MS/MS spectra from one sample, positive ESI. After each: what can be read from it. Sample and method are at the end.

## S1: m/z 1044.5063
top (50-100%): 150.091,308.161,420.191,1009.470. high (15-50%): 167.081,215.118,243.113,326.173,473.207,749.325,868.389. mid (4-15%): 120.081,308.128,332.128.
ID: Mass differences fit H2O + NH3 to 1009.470. Low-mass fragments fit 150.091 C9H12NO+, 120.081 C8H10N+. Observed at 243 s.

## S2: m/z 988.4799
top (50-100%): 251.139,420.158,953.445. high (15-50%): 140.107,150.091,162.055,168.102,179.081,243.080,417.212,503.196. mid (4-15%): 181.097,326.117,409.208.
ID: Mass differences fit H2O + NH3 to 953.445. Low-mass fragments fit 150.091 C9H12NO+, 140.107 C8H14NO+. Observed at 244 s.

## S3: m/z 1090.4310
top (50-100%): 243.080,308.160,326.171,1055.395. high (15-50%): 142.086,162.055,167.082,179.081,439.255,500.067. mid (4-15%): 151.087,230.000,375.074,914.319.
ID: Mass differences fit H2O + NH3 to 1055.395. Low-mass fragments fit 167.082 C8H11N2O2+, 151.087 C8H11N2O+, 142.086 C7H12NO2+. Observed at 245 s.

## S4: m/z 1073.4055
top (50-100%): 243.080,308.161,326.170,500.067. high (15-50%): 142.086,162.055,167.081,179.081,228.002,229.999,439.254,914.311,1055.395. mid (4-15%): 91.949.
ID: Mass differences fit H2O to 1055.395. Low-mass fragments fit 142.086 C7H12NO2+. Observed at 247 s.

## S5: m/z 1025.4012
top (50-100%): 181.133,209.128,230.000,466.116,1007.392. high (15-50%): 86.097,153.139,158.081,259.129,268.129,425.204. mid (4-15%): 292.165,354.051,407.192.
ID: Mass differences fit H2O to 1007.392. Low-mass fragments fit 158.081 C7H12NO3+, 153.139 C9H17N2+, 86.097 C5H12N+. Commonly read as 86.097 (leucine or isoleucine immonium), though other structures fit. Observed at 248 s.

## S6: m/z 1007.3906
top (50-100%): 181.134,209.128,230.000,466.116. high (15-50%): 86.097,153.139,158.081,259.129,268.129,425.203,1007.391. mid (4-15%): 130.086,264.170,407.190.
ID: Low-mass fragments fit 158.081 C7H12NO3+, 153.139 C9H17N2+, 130.086 C6H12NO2+, 86.097 C5H12N+. Commonly read as 86.097 (leucine or isoleucine immonium), though other structures fit. Observed at 248 s.

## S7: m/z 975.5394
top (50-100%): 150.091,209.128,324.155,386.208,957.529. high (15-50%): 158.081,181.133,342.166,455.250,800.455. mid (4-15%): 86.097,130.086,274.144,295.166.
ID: Mass differences fit H2O to 957.529. Low-mass fragments fit 158.081 C7H12NO3+, 150.091 C9H12NO+, 130.086 C6H12NO2+, 86.097 C5H12N+. Observed at 249 s.

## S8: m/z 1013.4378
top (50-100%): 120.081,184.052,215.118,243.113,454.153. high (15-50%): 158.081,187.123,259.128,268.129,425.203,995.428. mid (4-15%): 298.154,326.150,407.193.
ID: Mass differences fit H2O to 995.428. Low-mass fragments fit 158.081 C7H12NO3+, 120.081 C8H10N+. Commonly read as 120.081 (phenylalanine immonium), though other structures fit. Observed at 249 s.

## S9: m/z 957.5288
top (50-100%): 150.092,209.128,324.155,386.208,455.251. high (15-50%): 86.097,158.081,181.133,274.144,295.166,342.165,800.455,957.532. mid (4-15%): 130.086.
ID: Low-mass fragments fit 158.081 C7H12NO3+, 150.092 C9H12NO+, 130.086 C6H12NO2+, 86.097 C5H12N+. Commonly read as 86.097 (leucine or isoleucine immonium), though other structures fit. Observed at 251 s.

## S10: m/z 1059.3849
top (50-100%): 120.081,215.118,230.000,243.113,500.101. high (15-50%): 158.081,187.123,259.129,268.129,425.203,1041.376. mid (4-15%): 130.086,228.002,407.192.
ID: Mass differences fit H2O to 1041.376. Low-mass fragments fit 158.081 C7H12NO3+, 130.086 C6H12NO2+, 120.081 C8H10N+. Commonly read as 120.081 (phenylalanine immonium), though other structures fit. Observed at 252 s.

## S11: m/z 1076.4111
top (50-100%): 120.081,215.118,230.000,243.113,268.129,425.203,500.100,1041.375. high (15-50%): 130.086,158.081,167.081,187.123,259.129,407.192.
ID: Mass differences fit H2O + NH3 to 1041.375. Low-mass fragments fit 158.081 C7H12NO3+, 130.086 C6H12NO2+, 120.081 C8H10N+. Commonly read as 120.081 (phenylalanine immonium), though other structures fit. Observed at 253 s.

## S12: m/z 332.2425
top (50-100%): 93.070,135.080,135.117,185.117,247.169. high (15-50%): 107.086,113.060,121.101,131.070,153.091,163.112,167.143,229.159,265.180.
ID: Ion C17H34NO5+, likely [M+NH4]+ of C17H30O5; structure open. (p = 0.82). Observed at 253 s.
Peak formulas, by exact mass: 265.180 C16H25O3+ loss of CH9NO2; 247.169 C16H23O2+ loss of CH11NO3; 229.159 C16H21O+; 185.117 C10H17O3+; 167.143 C11H19O+; 163.112 C11H15O+; 153.091 C9H13O2+; 135.117 C10H15+; 135.080 C9H11O+; 131.070 C6H11O3+; 121.101 C9H13+; 113.060 C6H9O2+; 107.086 C8H11+; 93.070 C7H9+

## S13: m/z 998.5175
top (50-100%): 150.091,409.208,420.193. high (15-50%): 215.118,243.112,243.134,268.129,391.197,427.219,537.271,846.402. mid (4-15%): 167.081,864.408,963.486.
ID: Low-mass fragments fit 150.091 C9H12NO+. Observed at 254 s.

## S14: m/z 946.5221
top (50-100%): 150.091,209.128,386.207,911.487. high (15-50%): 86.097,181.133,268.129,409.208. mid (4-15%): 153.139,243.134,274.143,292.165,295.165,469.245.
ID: Mass differences fit H2O + NH3 to 911.487. Low-mass fragments fit 153.139 C9H17N2+, 150.091 C9H12NO+, 86.097 C5H12N+. Commonly read as 86.097 (leucine or isoleucine immonium), though other structures fit. Observed at 255 s.

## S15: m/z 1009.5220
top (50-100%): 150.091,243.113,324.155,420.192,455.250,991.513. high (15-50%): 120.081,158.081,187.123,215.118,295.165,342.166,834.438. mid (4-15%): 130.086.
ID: Mass differences fit H2O to 991.513. Low-mass fragments fit 158.081 C7H12NO3+, 150.091 C9H12NO+, 130.086 C6H12NO2+, 120.081 C8H10N+. Commonly read as 120.081 (phenylalanine immonium), though other structures fit. Observed at 257 s.

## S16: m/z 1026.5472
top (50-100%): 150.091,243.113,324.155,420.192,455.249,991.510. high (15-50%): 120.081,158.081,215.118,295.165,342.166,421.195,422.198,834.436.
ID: Mass differences fit H2O + NH3 to 991.510. Low-mass fragments fit 158.081 C7H12NO3+, 150.091 C9H12NO+, 120.081 C8H10N+. Commonly read as 120.081 (phenylalanine immonium), though other structures fit. Observed at 259 s.

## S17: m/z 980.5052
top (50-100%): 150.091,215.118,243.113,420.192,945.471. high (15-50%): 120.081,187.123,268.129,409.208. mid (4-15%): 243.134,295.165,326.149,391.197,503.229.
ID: Mass differences fit H2O + NH3 to 945.471. Low-mass fragments fit 150.091 C9H12NO+, 120.081 C8H10N+. Commonly read as 120.081 (phenylalanine immonium), though other structures fit. Observed at 261 s.

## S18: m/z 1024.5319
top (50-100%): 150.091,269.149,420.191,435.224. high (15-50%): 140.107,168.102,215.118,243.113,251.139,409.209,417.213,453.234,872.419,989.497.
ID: Mass differences fit H2O + NH3 to 989.497. Low-mass fragments fit 150.091 C9H12NO+, 140.107 C8H14NO+. Observed at 261 s.

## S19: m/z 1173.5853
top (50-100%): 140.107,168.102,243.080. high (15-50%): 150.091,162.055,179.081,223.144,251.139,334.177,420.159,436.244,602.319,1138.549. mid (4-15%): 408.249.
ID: Mass differences fit H2O + NH3 to 1138.549. Low-mass fragments fit 150.091 C9H12NO+, 140.107 C8H14NO+. Observed at 268 s.

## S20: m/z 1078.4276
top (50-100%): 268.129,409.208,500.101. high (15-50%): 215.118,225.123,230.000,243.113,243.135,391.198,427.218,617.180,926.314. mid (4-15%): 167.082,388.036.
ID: Low-mass fragments fit 167.082 C8H11N2O2+. Observed at 268 s.

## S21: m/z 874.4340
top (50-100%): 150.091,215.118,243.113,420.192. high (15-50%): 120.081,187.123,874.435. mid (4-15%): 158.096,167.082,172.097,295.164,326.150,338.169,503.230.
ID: Low-mass fragments fit 172.097 C8H14NO3+, 167.082 C8H11N2O2+, 158.096 C11H12N+, 150.091 C9H12NO+, 120.081 C8H10N+. Commonly read as 120.081 (phenylalanine immonium), though other structures fit. Observed at 269 s.

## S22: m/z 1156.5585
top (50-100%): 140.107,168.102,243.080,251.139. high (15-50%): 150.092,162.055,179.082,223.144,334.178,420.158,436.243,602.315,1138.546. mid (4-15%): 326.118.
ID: Mass differences fit H2O to 1138.546. Low-mass fragments fit 150.092 C9H12NO+, 140.107 C8H14NO+. Observed at 271 s.

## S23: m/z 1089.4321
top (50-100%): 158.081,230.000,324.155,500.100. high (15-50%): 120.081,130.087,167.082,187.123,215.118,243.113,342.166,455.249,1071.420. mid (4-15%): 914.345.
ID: Mass differences fit H2O to 1071.420. Low-mass fragments fit 167.082 C8H11N2O2+, 158.081 C7H12NO3+, 130.087 C6H12NO2+, 120.081 C8H10N+. Commonly read as 120.081 (phenylalanine immonium), though other structures fit. Observed at 274 s.

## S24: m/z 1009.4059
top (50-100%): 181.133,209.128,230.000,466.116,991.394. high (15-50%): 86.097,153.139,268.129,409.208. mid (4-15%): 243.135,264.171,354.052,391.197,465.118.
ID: Mass differences fit H2O to 991.394. Low-mass fragments fit 153.139 C9H17N2+, 86.097 C5H12N+. Commonly read as 86.097 (leucine or isoleucine immonium), though other structures fit. Observed at 274 s.

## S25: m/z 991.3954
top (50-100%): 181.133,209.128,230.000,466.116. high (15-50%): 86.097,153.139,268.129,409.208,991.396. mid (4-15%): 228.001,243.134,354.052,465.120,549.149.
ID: Low-mass fragments fit 153.139 C9H17N2+, 86.097 C5H12N+. Commonly read as 86.097 (leucine or isoleucine immonium), though other structures fit. Observed at 274 s.

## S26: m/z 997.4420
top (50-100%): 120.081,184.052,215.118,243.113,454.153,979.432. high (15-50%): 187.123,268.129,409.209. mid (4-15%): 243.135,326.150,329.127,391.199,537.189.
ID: Mass differences fit H2O to 979.432. Low-mass fragments fit 120.081 C8H10N+. Commonly read as 120.081 (phenylalanine immonium), though other structures fit. Observed at 275 s.

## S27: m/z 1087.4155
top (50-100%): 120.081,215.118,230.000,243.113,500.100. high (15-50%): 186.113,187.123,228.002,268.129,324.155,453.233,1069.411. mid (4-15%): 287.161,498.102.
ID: Low-mass fragments fit 120.081 C8H10N+. Commonly read as 120.081 (phenylalanine immonium), though other structures fit. Observed at 276 s.

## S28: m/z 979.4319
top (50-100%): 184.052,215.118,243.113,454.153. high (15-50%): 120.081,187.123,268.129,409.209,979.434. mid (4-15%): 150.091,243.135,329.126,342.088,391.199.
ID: Low-mass fragments fit 150.091 C9H12NO+, 120.081 C8H10N+. Commonly read as 120.081 (phenylalanine immonium), though other structures fit. Observed at 276 s.

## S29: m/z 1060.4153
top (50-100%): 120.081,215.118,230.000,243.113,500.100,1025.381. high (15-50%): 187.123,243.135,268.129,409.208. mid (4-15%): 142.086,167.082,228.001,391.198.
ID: Mass differences fit H2O + NH3 to 1025.381. Low-mass fragments fit 167.082 C8H11N2O2+, 142.086 C7H12NO2+, 120.081 C8H10N+. Commonly read as 120.081 (phenylalanine immonium), though other structures fit. Observed at 278 s.

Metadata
Sample origin: Rivularia
Acquired on: Q Exactive
Method: metabolomics LC-MS/MS, positive mode, Q Exactive
Data set: Native Metabolomics Protease Inhibitor Screening of Cyanobacteria Extracts
Repository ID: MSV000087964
